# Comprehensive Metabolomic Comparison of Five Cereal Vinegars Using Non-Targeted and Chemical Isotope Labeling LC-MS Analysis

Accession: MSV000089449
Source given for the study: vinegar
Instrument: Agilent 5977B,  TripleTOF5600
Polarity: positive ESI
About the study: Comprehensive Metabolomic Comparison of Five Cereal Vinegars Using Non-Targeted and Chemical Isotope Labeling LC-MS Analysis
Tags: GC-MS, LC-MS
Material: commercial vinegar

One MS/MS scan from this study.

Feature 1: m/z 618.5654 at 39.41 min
(283.2642 100) = C18H35O2+
(618.5720 29) = precursor
(95.0839 14)
(255.2151 9)
(255.2466 9)
(255.2309 3)
(196.8672 3)
Result: Tentative composition C36H76NO6+.
Structure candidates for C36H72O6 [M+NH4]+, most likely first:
  10% 2-(hydroxymethyl)-6-triacontan-2-yloxyoxane-3,4,5-triol, CCCCCCCCCCCCCCCCCCCCCCCCCCCCC(C)OC1OC(CO)C(O)C(O)C1O
  4% 9,10-dihydroxyoctadecyl 9,10-dihydroxyoctadecanoate, CCCCCCCCC(O)C(O)CCCCCCCCOC(=O)CCCCCCCC(O)C(O)CCCCCCCC
  86% other
